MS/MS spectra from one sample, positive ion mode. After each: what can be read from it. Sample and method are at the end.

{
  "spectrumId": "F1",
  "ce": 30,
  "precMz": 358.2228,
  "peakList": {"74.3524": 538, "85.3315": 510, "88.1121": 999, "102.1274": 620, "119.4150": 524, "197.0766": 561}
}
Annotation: Tentative composition C18H32NO6+. Another ion of the same compound would help confirm this. Some main peaks are unassigned, so the spectrum may be mixed. The spectrum may be mixed. It comes off at 11.0 min.

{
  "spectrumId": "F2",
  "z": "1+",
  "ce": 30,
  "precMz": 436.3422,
  "peakList": {"71.0855": [110, "C5H11+"], "97.0642": [103, "C6H9O+"], "99.0440": [107, "C5H7O2+"], "114.9424": 87, "149.0230": [999, "C8H5O3+"], "167.0337": [238, "C8H7O4+"], "224.0622": 89, "311.3585": 94, "357.9835": 117}
}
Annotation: Ion C26H46NO4+, likely [M+NH4]+ of C26H42O4; structure open. Class: Benzene and substituted derivatives. It comes off at 11.0 min.
Possible structures for C26H42O4 [M+NH4]+ (probability): Dinonyl phthalate, CCCCCCCCCOC(=O)c1ccccc1C(=O)OCCCCCCCCC 11%; Octyl decyl phthalate, CCCCCCCCCCOC(=O)c1ccccc1C(=O)OCCCCCCCC 5%; 1-O-heptyl 2-O-undecyl benzene-1,2-dicarboxylate, CCCCCCCCCCCOC(=O)c1ccccc1C(=O)OCCCCCCC 4%; bis(2-ethylheptyl) benzene-1,2-dicarboxylate, CCCCCC(CC)COC(=O)c1ccccc1C(=O)OCC(CC)CCCCC 3%; something else 77%

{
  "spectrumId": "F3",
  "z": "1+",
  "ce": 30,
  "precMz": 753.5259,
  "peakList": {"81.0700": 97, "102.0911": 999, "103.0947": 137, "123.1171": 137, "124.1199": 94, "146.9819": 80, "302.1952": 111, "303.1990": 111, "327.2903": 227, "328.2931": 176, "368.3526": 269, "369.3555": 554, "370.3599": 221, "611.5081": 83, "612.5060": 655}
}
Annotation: Ion formula C42H75NO8P+; adduct and structure open. What was isolated is the M+1 isotope of that ion. It comes off at 11.0 min.

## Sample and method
Source: Caenorhabditis elegans
Instrument: Thermo Orbitrap ID-X Tribrid
This injection: genotype: osm-8(dr170) mutant; method: positive mode lipidomics, C18; material: whole worms (day 1 adults); time: day 1 adult; medium: NGM plates with OP50, 51 mM NaCl; sample source: C.Elegans tissue
Title: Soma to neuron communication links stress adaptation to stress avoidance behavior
